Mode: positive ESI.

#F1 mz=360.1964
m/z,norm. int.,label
229.1512,999,
104.0413,204,
70.0489,196,
230.1633,143,C14H20N3+ (loss of C2H10O4S)
215.0835,135,C9H15N2O2S+ (loss of C7H15NO2)
247.1105,104,C10H19N2O3S+ (loss of C6H11NO)
216.0787,92,C8H14N3O2S+ (loss of C8H16O2)
183.1447,81,
201.1098,81,
263.1414,79,
181.0946,70,
110.0896,62,
202.1070,54,C9H16NO4+ (loss of C7H14N2S)
312.1848,53,
86.0793,51,
140.1329,51,
171.0728,50,
228.0516,50,
120.0701,48,
136.0429,48,C4H10NO2S+
139.0408,48,
164.0528,48,C9H10NS+ (loss of C7H20N2O4)
Best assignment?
Ion formula probably C16H30N3O4S+. A better scan would help confirm this. tR 2.3 min.
Chance of each structure for C16H29N3O4S [M+H]+: Met-Pro-Ile, CCC(C)C(NC(=O)C1CCCN1C(=O)C(N)CCSC)C(=O)O (24%); Met-Pro-Leu, CSCCC(N)C(=O)N1CCCC1C(=O)NC(CC(C)C)C(=O)O (6%); CSCCC(N)C(=O)N1CCC(C(=O)NC(C(=O)O)C(C)C)CC1 (4%); none of these (66%)

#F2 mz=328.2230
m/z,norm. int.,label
229.1537,999,C11H21N2O3+ (loss of C5H9NO)
215.1367,279,C10H19N2O3+ (loss of C6H11NO)
70.0465,182,
230.1539,165,C15H20NO+ (loss of CH10N2O3)
183.1380,121,C11H19O2+ (loss of C5H11N3O2)
197.1265,80,C10H17N2O2+ (loss of C6H13NO2)
169.1242,74,C10H17O2+ (loss of C6H13N3O2)
116.0612,45,
216.1408,43,
185.1627,43,C10H21N2O+ (loss of C6H9NO3)
218.0883,43,
198.1212,40,
308.1431,37,
199.0914,36,
219.1061,34,
266.0913,33,
208.1058,32,
314.1697,32,
322.1797,32,
98.0501,30,
244.1289,30,
71.0531,29,
Annotation?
Ion C16H30N3O4+, likely [M+H]+ of C16H29N3O4; structure open. A better scan would help confirm this. tR 2.2 min.
Chance of each structure for C16H29N3O4 [M+H]+: Ile-Pro-Val, CCC(C)C(N)C(=O)N1CCCC1C(=O)NC(C(=O)O)C(C)C (17%); CCC(C)C(NC(=O)C1CCCN1C(=O)C(N)C(C)C)C(=O)O (8%); Diprotin B, CC(C)CC(NC(=O)C1CCCN1C(=O)C(N)C(C)C)C(=O)O (4%); Leu-Pro-Val, CC(C)CC(N)C(=O)N1CCCC1C(=O)NC(C(=O)O)C(C)C (3%); none of these (68%)

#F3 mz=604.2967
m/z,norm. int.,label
261.1218,999,
326.1718,885,
233.1272,786,C13H17N2O2+
227.1001,765,
169.1285,699,
360.1908,568,
197.1248,533,C5H17N4O4+
489.2344,514,C24H33N4O7+ (loss of C5H9NO2)
136.0694,273,
441.2361,218,
327.1694,198,
229.1164,170,
116.0622,164,
461.2371,160,C23H33N4O6+ (loss of C6H9NO3)
262.1248,145,
361.1953,135,
604.2989,113,precursor
245.1185,112,C15H17O3+
490.2395,105,
228.1017,96,
201.1227,88,C9H17N2O3+
234.1292,84,
Annotation?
Likely beta-casochemotide-1, CC(C)C(NC(=O)C1CCCN1C(=O)C(N)Cc1ccc(O)cc1)C(=O)NC(CCC(=O)O)C(=O)N1CCCC1C(=O)O or a close isomer (C29H41N5O9, [M+H]+). tR 2.3 min.
Chance of each structure for C29H41N5O9 [M+H]+: beta-casochemotide-1, CC(C)C(NC(=O)C1CCCN1C(=O)C(N)Cc1ccc(O)cc1)C(=O)NC(CCC(=O)O)C(=O)N1CCCC1C(=O)O (73%); none of these (27%)

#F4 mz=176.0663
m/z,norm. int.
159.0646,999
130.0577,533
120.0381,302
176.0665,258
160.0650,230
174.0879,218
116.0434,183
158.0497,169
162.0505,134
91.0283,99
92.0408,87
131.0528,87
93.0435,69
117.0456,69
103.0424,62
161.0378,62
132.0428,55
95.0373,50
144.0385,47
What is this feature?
Ion formula probably C5H10N3O4+. May be an in-source fragment. tR 2.3 min.

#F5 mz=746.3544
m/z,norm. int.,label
244.1624,999,
746.3557,970,precursor
217.1325,897,C13H17N2O+
226.1524,616,
682.3552,616,
683.3556,354,
488.2896,300,
356.1262,279,
259.0790,257,
411.2159,233,
218.1357,230,
314.1854,190,
227.1388,187,C11H19N2O3+
475.1942,169,
167.0759,145,
351.2090,142,
147.1090,137,
246.1320,134,
292.1283,107,
342.2834,99,
516.1901,99,
243.1071,96,
What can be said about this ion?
Ion C35H52N7O9S+, likely [M+H]+ of C35H51N7O9S; structure open. A better scan would help confirm this. tR 2.3 min.
Chance of each structure for C35H51N7O9S [M+H]+: CS(=O)CCC(NC(=O)C1CCC(=O)N1)C(=O)N1CCCC1C(=O)NC(Cc1ccccc1)C(=O)N1CCCC1C(=O)NC(CCCCN)C(=O)O (in silico) (14%); none of these (86%)

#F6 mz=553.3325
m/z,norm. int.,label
244.1287,999,C10H18N3O4+
183.1439,290,
212.1014,230,
211.1397,226,C6H19N4O4+
147.0675,171,C7H7N4+
245.1266,154,
327.1662,92,C14H23N4O5+
167.0801,70,
201.1174,68,
227.0998,56,C5H15N4O6+
343.1982,56,
310.2147,47,
229.1387,36,
230.1166,36,
197.1232,34,
440.2441,33,
126.0469,31,
213.1022,29,
148.0658,28,
169.1249,28,
292.1987,26,
325.1848,26,
Which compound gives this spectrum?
Tentatively CC(C)CC(N)C(=O)N1CCCC1C(=O)NC(C(=O)N1CCCC1C(=O)NC(CCC(N)=O)C(=O)O)C(C)C or a related isomer (C26H44N6O7, [M+H]+). tR 2.2 min.
Chance of each structure for C26H44N6O7 [M+H]+: CC(C)CC(N)C(=O)N1CCCC1C(=O)NC(C(=O)N1CCCC1C(=O)NC(CCC(N)=O)C(=O)O)C(C)C (43%); CCC(C)C(N)C(=O)N1CCCC1C(=O)NC(C(=O)N1CCCC1C(=O)NC(CCC(N)=O)C(=O)O)C(C)C (in silico) (7%); none of these (50%)

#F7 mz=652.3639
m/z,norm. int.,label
314.1716,999,
217.1158,244,
339.2023,208,
322.1766,157,
315.1725,136,
208.1033,125,C5H14N5O4+
634.3593,94,C30H48N7O8+ (loss of H2O)
321.1898,83,
436.2556,69,
276.1693,67,
226.1192,63,C10H16N3O3+
209.0910,51,C10H13N2O3+
70.0477,50,
218.1179,45,
180.1069,44,
419.2256,42,
391.2398,41,C18H35N2O7+
635.3621,40,
181.0955,39,
207.0971,39,
296.1565,38,
316.1749,37,
Annotation?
Ion C30H50N7O9+, likely [M+H]+ of C30H49N7O9; structure open. tR 2.1 min.
Chance of each structure for C30H49N7O9 [M+H]+: CC(C)CC(NC(=O)C1CCCN1C(=O)C(N)CCC(N)=O)C(=O)N1CCCC1C(=O)N1CCCC1C(=O)NC(C(=O)O)C(C)O (in silico) (13%); none of these (87%)

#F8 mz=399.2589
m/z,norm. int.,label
229.1529,999,C11H21N2O3+ (loss of C8H14N2O2)
230.1534,248,
183.1442,207,
101.0653,86,
143.1141,84,
167.0737,77,
168.0596,74,C3H10N3O5+
215.1362,68,
229.9466,67,
184.1536,63,
242.7834,62,
99.0438,60,C5H7O2+
141.0551,60,C7H9O3+
249.1046,60,
127.0468,58,
156.0808,58,C11H10N+
212.1427,58,C15H18N+ (loss of C4H17N3O5)
213.1133,58,
72.0672,56,
195.0381,56,C8H7N2O4+
266.1047,56,
70.0454,55,
Best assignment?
Ion formula probably C19H35N4O5+. tR 2.3 min.
Chance of each structure for C19H34N4O5 [M+H]+: CCC(C)C(NC(=O)C1CCCN1C(=O)C(NC(=O)C(C)N)C(C)C)C(=O)O (30%); none of these (70%)

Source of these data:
Source: Pseudomonas aeruginosa
Instrument: microTOF LC
Extract: ethyl acetate/methanol
Genotype: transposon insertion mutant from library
Strain: PA14
Dataset: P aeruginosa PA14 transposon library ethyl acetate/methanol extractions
Keywords: proteomics
MassIVE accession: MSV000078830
